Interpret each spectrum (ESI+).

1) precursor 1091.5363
- 54.0810;35
- 71.0496;62 [C4H7O+]
- 85.0284;275 [C4H5O2+]
- 86.0965;46
- 95.0854;66 [C7H11+]
- 103.1258;47
- 107.0853;59 [C8H11+]
- 109.1011;73 [C8H13+]
- 119.0105;738 [C5H4NaO2+]
- 119.1449;49
- 127.0390;328 [C6H7O3+]
- 137.0208;206 [C5H6NaO3+]
- 145.0487;74 [C6H9O4+]
- 162.1618;43
- 169.0474;102 [C6H10NaO4+]
- 181.0112;66 [C6H6NaO5+]
- 182.2330;60
- 185.0424;522 [C6H10NaO5+]
- 245.2103;46 [C14H29O3+]
- 281.0632;187 [C11H14NaO7+]
- 299.0736;182 [C11H16NaO8+]
- 331.0994;999 [C12H20NaO9+]
- 332.1042;107
- 343.7261;51
- 349.1104;81 [C12H22NaO10+]
- 391.1176;65 [C23H19O6+]
- 415.1228;89
- 427.1226;246
- 445.1303;508
- 507.1339;405
- 508.1336;59
- 945.1386;54
- 1054.5040;57
Assignment: [M+Na]+ of C54H84O21; probably Soyasaponin bg, CC1=C(O)C(=O)CC(OC2CC(C)(C)CC3C4=CCC5C6(C)CCC(OC7OC(C(=O)O)C(O)C(O)C7OC7OC(CO)C(O)C(O)C7OC7OC(C)C(O)C(O)C7O)C(C)(CO)C6CCC5(C)C4(C)CCC23C)O1 or a near isomer. Class: Prenol lipids. Confidence 0.86. tR 4.6 min.
Ranked candidates for C54H84O21 [M+Na]+: Soyasaponin bg, CC1=C(O)C(=O)CC(OC2CC(C)(C)CC3C4=CCC5C6(C)CCC(OC7OC(C(=O)O)C(O)C(O)C7OC7OC(CO)C(O)C(O)C7OC7OC(C)C(O)C(O)C7O)C(C)(CO)C6CCC5(C)C4(C)CCC23C)O1 46%; none of these 54%

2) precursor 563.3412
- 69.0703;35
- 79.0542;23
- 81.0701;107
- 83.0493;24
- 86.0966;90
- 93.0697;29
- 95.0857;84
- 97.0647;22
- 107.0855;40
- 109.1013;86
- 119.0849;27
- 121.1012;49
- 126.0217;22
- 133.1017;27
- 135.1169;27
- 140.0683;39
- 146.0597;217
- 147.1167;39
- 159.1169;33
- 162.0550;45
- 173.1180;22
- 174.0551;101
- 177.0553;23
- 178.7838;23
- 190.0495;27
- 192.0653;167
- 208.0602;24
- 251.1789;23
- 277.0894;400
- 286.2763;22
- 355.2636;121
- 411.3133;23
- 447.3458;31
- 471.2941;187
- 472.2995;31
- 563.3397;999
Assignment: By mass alone: 173.1180 C9H17O3+, 159.1169 C12H15+, 147.1167 C11H15+, 135.1169 C10H15+, 133.1017 C10H13+, 121.1012 C9H13+, 119.0849 C9H11+, 109.1013 C8H13+, 107.0855 C8H11+, 95.0857 C7H11+, 93.0697 C7H9+, 86.0966 C5H12N+, 83.0493 C5H7O+, 81.0701 C6H9+, 79.0542 C6H7+, 69.0703 C5H9+. No formula scored well. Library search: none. tR 4.9 min.

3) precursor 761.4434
- 67.0547;95 [C5H7+]
- 71.0130;263 [C3H3O2+]
- 81.0700;106 [C6H9+]
- 85.0285;362 [C4H5O2+]
- 91.9255;101
- 93.0700;163 [C7H9+]
- 95.0857;557 [C7H11+]
- 101.0233;170 [C4H5O3+]
- 107.0855;317 [C8H11+]
- 109.1009;364 [C8H13+]
- 111.0803;162 [C7H11O+]
- 119.0854;287 [C9H11+]
- 121.1011;288 [C9H13+]
- 123.1168;264 [C9H15+]
- 127.0390;562 [C6H7O3+]
- 133.1007;206 [C10H13+]
- 135.1167;269 [C10H15+]
- 141.0180;737 [C6H5O4+]
- 145.0495;661 [C6H9O4+]
- 147.1166;324 [C11H15+]
- 149.1326;175 [C11H17+]
- 159.1167;211 [C12H15+]
- 161.1325;288 [C12H17+]
- 163.1482;216 [C12H19+]
- 175.1481;204 [C13H19+]
- 177.1638;365 [C13H21+]
- 187.1483;192 [C14H19+]
- 189.1637;287 [C14H21+]
- 201.1640;477 [C15H21+]
- 203.1794;522 [C15H23+]
- 215.1795;235 [C16H23+]
- 217.1952;275 [C16H25+]
- 229.1943;186 [C17H25+]
- 299.1390;152
- 405.3520;268 [C30H45+]
- 423.3618;999 [C30H47O+]
Assignment: Tentative composition C42H65O12+. Confidence 0.52. tR 4.6 min.

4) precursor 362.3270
- 57.0704;640 [C4H9+]
- 67.0546;553 [C5H7+]
- 69.0703;381 [C5H9+]
- 71.0860;191 [C5H11+]
- 72.0811;580
- 79.0544;383 [C6H7+]
- 81.0701;626 [C6H9+]
- 83.0857;319 [C6H11+]
- 91.0543;337 [C7H7+]
- 93.0698;361 [C7H9+]
- 95.0856;611 [C7H11+]
- 97.1012;499 [C7H13+]
- 99.0806;178 [C6H11O+]
- 105.0701;196 [C8H9+]
- 107.0854;578 [C8H11+]
- 109.1012;999 [C8H13+]
- 119.0855;415 [C9H11+]
- 121.0649;340 [C8H9O+]
- 121.1007;193 [C9H13+]
- 125.0959;637 [C8H13O+]
- 126.0218;459
- 131.0853;183 [C10H11+]
- 133.1011;371 [C10H13+]
- 135.1168;329 [C10H15+]
- 149.1325;198 [C11H17+]
- 155.1062;568 [C9H15O2+]
- 157.1013;198
- 161.1326;376 [C12H17+]
- 167.0701;428
- 173.1175;923 [C9H17O3+]
- 185.0963;386
- 187.1328;791 [C10H19O3+]
- 203.1275;458
- 255.1742;583
- 277.2156;727
- 344.2626;182
Assignment: Tentative composition C20H44NO4+. A better scan would help confirm this. Confidence 0.71. tR 4.5 min.

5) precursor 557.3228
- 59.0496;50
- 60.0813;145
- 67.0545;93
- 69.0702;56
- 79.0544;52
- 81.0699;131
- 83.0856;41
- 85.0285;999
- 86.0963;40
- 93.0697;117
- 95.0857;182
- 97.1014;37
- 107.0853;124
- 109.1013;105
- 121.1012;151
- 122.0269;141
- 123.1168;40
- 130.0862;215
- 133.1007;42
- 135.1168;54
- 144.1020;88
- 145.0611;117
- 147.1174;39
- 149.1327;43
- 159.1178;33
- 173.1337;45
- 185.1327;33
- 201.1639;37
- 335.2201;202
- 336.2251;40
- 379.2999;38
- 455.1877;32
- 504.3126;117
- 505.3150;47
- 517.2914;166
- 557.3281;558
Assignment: By mass alone: 144.1020 C7H14NO2+, 135.1168 C10H15+, 121.1012 C9H13+, 109.1013 C8H13+, 107.0853 C8H11+, 95.0857 C7H11+, 93.0697 C7H9+, 85.0285 C4H5O2+, 81.0699 C6H9+, 79.0544 C6H7+, 69.0702 C5H9+, 67.0545 C5H7+, 60.0813 C3H10N+, 59.0496 C3H7O+. Tentative formulas, best first: C31H45N2O7+ 0.18. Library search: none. tR 4.6 min.

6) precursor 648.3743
- 55.0548;123 [C4H7+]
- 83.0493;313 [C5H7O+]
- 95.0855;85 [C7H11+]
- 107.0857;53 [C8H11+]
- 109.1011;51 [C8H13+]
- 119.0853;67 [C9H11+]
- 121.1011;64 [C9H13+]
- 133.1012;61 [C10H13+]
- 145.1010;56 [C11H13+]
- 149.0961;999 [C10H13O+]
- 150.0991;94
- 159.1167;65 [C12H15+]
- 161.1325;96 [C12H17+]
- 173.1322;63 [C13H17+]
- 175.1479;58 [C13H19+]
- 185.1324;187 [C14H17+]
- 187.1480;155 [C14H19+]
- 191.1426;79 [C13H19O+]
- 199.1486;67 [C15H19+]
- 205.1588;134 [C14H21O+]
- 207.1375;51 [C13H19O2+]
- 217.1587;96 [C15H21O+]
- 231.1380;57 [C15H19O2+]
- 233.1533;120 [C15H21O2+]
- 299.1383;159
- 300.1420;55
- 325.2504;69
- 353.2476;62 [C24H33O2+]
- 391.2996;272 [C28H39O+]
- 392.3008;96
- 409.3101;803 [C28H41O2+]
- 410.3123;227
- 437.3047;437 [C29H41O3+]
- 438.3089;145
- 455.3152;867 [C29H43O4+]
- 456.3192;284
Assignment: C35H54NO10+; most likely C35H50O10 as [M+NH4]+. No structure assigned. Confidence 0.84. tR 4.7 min.

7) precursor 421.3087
- 67.0548;203 [C5H7+]
- 69.0702;192 [C5H9+]
- 81.0701;539 [C6H9+]
- 83.0856;172 [C6H11+]
- 93.0700;299 [C7H9+]
- 95.0856;641 [C7H11+]
- 105.0701;231 [C8H9+]
- 107.0857;470 [C8H11+]
- 109.1010;405 [C8H13+]
- 119.0854;472 [C9H11+]
- 121.1013;502 [C9H13+]
- 126.0221;999
- 131.0856;263 [C10H11+]
- 133.1013;299 [C10H13+]
- 135.1168;423 [C10H15+]
- 145.1012;504 [C11H13+]
- 147.1167;336 [C11H15+]
- 149.0963;249 [C10H13O+]
- 149.1325;235 [C11H17+]
- 157.1013;208 [C12H13+]
- 159.1172;457 [C12H15+]
- 161.1326;302 [C12H17+]
- 171.1163;193 [C13H15+]
- 173.1324;467 [C13H17+]
- 175.1482;298 [C13H19+]
- 185.1328;197 [C14H17+]
- 187.1481;500 [C14H19+]
- 189.1638;196 [C14H21+]
- 199.1479;340 [C15H19+]
- 201.1636;422 [C15H21+]
- 213.1639;165 [C16H21+]
- 277.2144;267
- 339.2320;231 [C23H31O2+ (loss of C6H10)]
- 384.2209;212
- 402.2315;200
- 421.3026;442
Assignment: Composition C29H41O2+; not identified further. Confidence 0.96. tR 4.4 min.

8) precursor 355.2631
- 67.0547;62 [C5H7+]
- 69.0702;56 [C5H9+]
- 81.0701;141 [C6H9+]
- 83.0857;73 [C6H11+]
- 91.0541;54 [C7H7+]
- 93.0699;87 [C7H9+]
- 95.0855;159 [C7H11+]
- 105.0699;90 [C8H9+]
- 107.0855;127 [C8H11+]
- 109.1012;105 [C8H13+]
- 119.0853;85 [C9H11+]
- 121.1012;132 [C9H13+]
- 131.0856;55 [C10H11+]
- 133.1009;104 [C10H13+]
- 135.1170;90 [C10H15+]
- 145.1012;598 [C11H13+]
- 146.1046;81
- 147.1167;140 [C11H15+]
- 149.1325;274 [C11H17+]
- 159.1167;132 [C12H15+]
- 161.1323;112 [C12H17+]
- 163.1478;75 [C12H19+]
- 173.1326;68 [C13H17+]
- 199.1481;103 [C15H19+]
- 201.1638;83 [C15H21+]
- 213.1637;111 [C16H21+]
- 215.1794;116 [C16H23+]
- 227.1784;58 [C17H23+]
- 245.1531;93 [C16H21O2+]
- 250.1619;105
- 309.2567;999 [C23H33+ (loss of CH2O2)]
- 310.2602;309
- 320.2582;90
- 337.2527;198 [C24H33O+ (loss of H2O)]
- 338.2688;294
- 355.2631;980 [C24H35O2+ (precursor)]
Assignment: [M+H-2H2O]+ of C24H38O4, probably 12-Ketolithocholic acid, CC(CCC(=O)O)C1CCC2C3CCC4CC(O)CCC4(C)C3CC(=O)C12C. Class: Steroids and steroid derivatives. Confidence 0.70. tR 4.8 min.
Ranked candidates for C24H38O4 [M+H-2H2O]+: 12-Ketolithocholic acid, CC(CCC(=O)O)C1CCC2C3CCC4CC(O)CCC4(C)C3CC(=O)C12C 70%; none of these 30%

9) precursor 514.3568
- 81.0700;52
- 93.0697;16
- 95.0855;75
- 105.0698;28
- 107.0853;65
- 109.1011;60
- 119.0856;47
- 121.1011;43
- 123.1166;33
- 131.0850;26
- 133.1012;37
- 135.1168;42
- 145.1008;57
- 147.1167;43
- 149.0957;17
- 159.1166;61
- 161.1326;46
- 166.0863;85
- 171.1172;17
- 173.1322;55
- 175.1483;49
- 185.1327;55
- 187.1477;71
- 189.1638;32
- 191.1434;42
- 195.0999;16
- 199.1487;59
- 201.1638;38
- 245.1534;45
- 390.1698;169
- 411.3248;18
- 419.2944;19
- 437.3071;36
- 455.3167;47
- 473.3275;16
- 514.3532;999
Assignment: By mass alone: 173.1322 C13H17+, 171.1172 C13H15+, 161.1326 C12H17+, 159.1166 C12H15+, 147.1167 C11H15+, 145.1008 C11H13+, 135.1168 C10H15+, 133.1012 C10H13+, 131.0850 C10H11+, 123.1166 C9H15+, 121.1011 C9H13+, 119.0856 C9H11+, 109.1011 C8H13+, 107.0853 C8H11+, 105.0698 C8H9+, 95.0855 C7H11+, 93.0697 C7H9+, 81.0700 C6H9+. No formula scored well. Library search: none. tR 4.4 min.

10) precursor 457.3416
- 81.0700;677 [C6H9+]
- 83.0856;216 [C6H11+]
- 85.0285;569 [C4H5O2+]
- 93.0699;420 [C7H9+]
- 95.0856;999 [C7H11+]
- 105.0699;346 [C8H9+]
- 107.0856;823 [C8H11+]
- 109.1012;687 [C8H13+]
- 119.0856;709 [C9H11+]
- 121.1011;861 [C9H13+]
- 131.0857;229 [C10H11+]
- 133.1012;570 [C10H13+]
- 135.1166;560 [C10H15+]
- 145.1013;595 [C11H13+]
- 147.1167;547 [C11H15+]
- 149.0963;938 [C10H13O+]
- 149.1325;394 [C11H17+]
- 159.1171;527 [C12H15+]
- 161.1326;649 [C12H17+]
- 163.1483;436 [C12H19+]
- 171.1170;307 [C13H15+]
- 173.1324;553 [C13H17+]
- 175.1482;587 [C13H19+]
- 177.1642;461 [C13H21+]
- 185.1327;407 [C14H17+]
- 187.1481;833 [C14H19+]
- 188.1514;248
- 189.1271;293 [C13H17O+]
- 189.1636;475 [C14H21+]
- 191.1427;211 [C13H19O+]
- 199.1483;377 [C15H19+]
- 201.1642;359 [C15H21+]
- 205.1591;262 [C14H21O+]
- 233.1535;266 [C15H21O2+]
- 439.3253;345
- 457.3384;396 [C28H45N2O3+ (precursor)]
Assignment: Tentative composition C28H45N2O3+. Another ion of the same compound would help confirm this. Confidence 0.57. tR 4.6 min.

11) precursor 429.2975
- 81.0700;266 [C6H9+]
- 85.0284;327 [C4H5O2+]
- 93.0699;204 [C7H9+]
- 95.0855;350 [C7H11+]
- 105.0699;211 [C8H9+]
- 107.0855;430 [C8H11+]
- 109.1012;227 [C8H13+]
- 119.0856;270 [C9H11+]
- 121.1011;236 [C9H13+]
- 126.0222;122
- 131.0854;141 [C10H11+]
- 133.1012;268 [C10H13+]
- 135.1167;162 [C10H15+]
- 143.0854;149 [C11H11+]
- 145.1012;425 [C11H13+]
- 147.1168;300 [C11H15+]
- 148.0038;999
- 157.1012;171 [C12H13+]
- 159.1170;333 [C12H15+]
- 161.1326;219 [C12H17+]
- 171.1167;224 [C13H15+]
- 173.1325;197 [C13H17+]
- 185.1323;186 [C14H17+]
- 187.1478;189 [C14H19+]
- 199.1482;227 [C15H19+]
- 213.1635;340 [C16H21+]
- 215.1798;122 [C16H23+]
- 227.1793;184 [C17H23+]
- 253.1948;519 [C19H25+]
- 254.1989;144
- 281.2252;140 [C21H29+]
- 383.2948;227 [C26H39O2+ (loss of CH2O2)]
- 410.2337;174
- 411.2856;893
- 412.2902;332
- 429.3006;280 [C27H41O4+ (precursor)]
Assignment: Composition C27H41O4+; not identified further. A better scan would help confirm this. Confidence 0.97. tR 4.6 min.

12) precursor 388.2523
- 67.0546;69 [C5H7+]
- 69.0702;50 [C5H9+]
- 74.0967;42 [C4H12N+]
- 81.0701;137 [C6H9+]
- 83.0858;43 [C6H11+]
- 85.0285;103 [C4H5O2+]
- 93.0700;55 [C7H9+]
- 95.0855;158 [C7H11+]
- 97.1011;30
- 105.0699;37
- 107.0857;59 [C8H11+]
- 108.0113;32
- 109.1012;118 [C8H13+]
- 119.0854;45 [C9H11+]
- 121.1011;66 [C9H13+]
- 123.1168;62 [C9H15+]
- 126.0219;999 [C2H8NO3S+]
- 133.1008;44 [C10H13+]
- 135.1167;59 [C10H15+]
- 145.1019;37
- 147.1169;54 [C11H15+]
- 149.0959;50 [C10H13O+]
- 149.1327;35
- 157.1013;60 [C12H13+]
- 159.1170;71 [C12H15+]
- 161.1327;40 [C12H17+]
- 175.1117;27
- 245.2266;34
- 263.2365;49 [C18H31O+]
- 307.2389;44
- 335.2378;50
- 353.2025;30
- 353.2465;167
- 369.2806;47
- 371.2572;80
- 388.2532;29 [C20H38NO4S+ (precursor)]
Assignment: Probably FA 18:2 amide of taurine, C20H37NO4S, as [M+H]+. Confidence 0.79. tR 4.6 min.

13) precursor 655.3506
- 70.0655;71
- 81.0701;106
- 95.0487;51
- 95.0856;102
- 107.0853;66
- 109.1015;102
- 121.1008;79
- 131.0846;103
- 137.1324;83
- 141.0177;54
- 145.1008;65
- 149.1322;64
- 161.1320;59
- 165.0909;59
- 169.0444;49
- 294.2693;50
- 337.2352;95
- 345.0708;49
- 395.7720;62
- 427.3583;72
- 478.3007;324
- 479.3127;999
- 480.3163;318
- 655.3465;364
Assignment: By mass alone: 161.1320 C12H17+, 149.1322 C11H17+, 145.1008 C11H13+, 137.1324 C10H17+, 131.0846 C10H11+, 121.1008 C9H13+, 109.1015 C8H13+, 107.0853 C8H11+, 95.0856 C7H11+, 81.0701 C6H9+, 70.0655 C4H8N+. No formula scored well. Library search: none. tR 4.7 min.

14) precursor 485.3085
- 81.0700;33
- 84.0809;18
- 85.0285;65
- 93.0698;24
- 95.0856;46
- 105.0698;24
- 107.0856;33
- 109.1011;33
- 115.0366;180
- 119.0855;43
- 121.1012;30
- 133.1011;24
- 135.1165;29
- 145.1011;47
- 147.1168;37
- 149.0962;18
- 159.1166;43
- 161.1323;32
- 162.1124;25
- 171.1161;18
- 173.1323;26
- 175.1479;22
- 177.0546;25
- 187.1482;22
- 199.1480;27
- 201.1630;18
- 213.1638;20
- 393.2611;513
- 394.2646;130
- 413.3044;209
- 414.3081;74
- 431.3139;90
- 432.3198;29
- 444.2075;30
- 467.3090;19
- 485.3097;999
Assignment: Tentative composition C26H45O8+. A better scan would help confirm this. tR 4.6 min.

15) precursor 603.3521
- 67.0546;76 [C5H7+]
- 69.0702;88 [C5H9+]
- 81.0703;176 [C6H9+]
- 83.0855;99 [C6H11+]
- 85.0284;84 [C4H5O2+]
- 93.0699;91 [C7H9+]
- 95.0855;159 [C7H11+]
- 107.0854;87 [C8H11+]
- 109.1012;228 [C8H13+]
- 121.1011;84 [C9H13+]
- 123.0442;220 [C7H7O2+]
- 123.1165;89 [C9H15+]
- 127.1115;68 [C8H15O+]
- 133.1011;94 [C10H13+]
- 135.1167;138 [C10H15+]
- 137.0597;80 [C8H9O2+]
- 140.0679;190
- 141.0180;76 [C6H5O4+]
- 147.1169;67 [C11H15+]
- 151.0754;999 [C9H11O2+]
- 152.0788;114
- 155.0105;85
- 163.0749;97 [C10H11O2+]
- 165.0909;504 [C10H13O2+]
- 175.0752;179 [C11H11O2+]
- 177.0911;122 [C11H13O2+]
- 191.1065;384 [C12H15O2+]
- 205.1223;194 [C13H17O2+]
- 214.0475;127 [C9H10O6+•]
- 217.0863;96 [C13H13O3+]
- 219.1374;42 [C14H19O2+]
- 291.0848;78 [C15H15O6+]
- 373.3106;39
- 391.3207;213 [C25H43O3+]
- 392.3246;94
- 427.3203;39
Assignment: Tentative composition C34H51O9+. Confidence 0.78. tR 4.9 min.

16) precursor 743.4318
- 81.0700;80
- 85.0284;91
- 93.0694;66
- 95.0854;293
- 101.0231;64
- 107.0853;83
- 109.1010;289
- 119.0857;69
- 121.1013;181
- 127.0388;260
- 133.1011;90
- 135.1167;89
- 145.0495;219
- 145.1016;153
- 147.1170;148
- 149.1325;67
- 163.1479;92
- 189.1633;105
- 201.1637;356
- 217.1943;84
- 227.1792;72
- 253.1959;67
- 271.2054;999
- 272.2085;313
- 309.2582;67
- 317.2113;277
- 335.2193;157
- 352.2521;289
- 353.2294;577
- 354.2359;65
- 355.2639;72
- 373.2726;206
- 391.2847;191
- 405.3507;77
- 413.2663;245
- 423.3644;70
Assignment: By mass alone: 163.1479 C12H19+, 149.1325 C11H17+, 147.1170 C11H15+, 145.1016 C11H13+, 135.1167 C10H15+, 133.1011 C10H13+, 121.1013 C9H13+, 119.0857 C9H11+, 109.1010 C8H13+, 107.0853 C8H11+, 101.0231 C4H5O3+, 95.0854 C7H11+, 93.0694 C7H9+, 85.0284 C4H5O2+, 81.0700 C6H9+. Tentative formulas, best first: C37H63N2O13+ 0.12. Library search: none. tR 4.7 min.

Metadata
Source: Mus musculus
Instrument: Q Exactive
Study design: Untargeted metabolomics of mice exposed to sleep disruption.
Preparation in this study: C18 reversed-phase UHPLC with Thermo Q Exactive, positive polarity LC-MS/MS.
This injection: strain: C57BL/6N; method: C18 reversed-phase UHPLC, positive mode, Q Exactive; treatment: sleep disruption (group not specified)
Data set: ONR MouseStudy
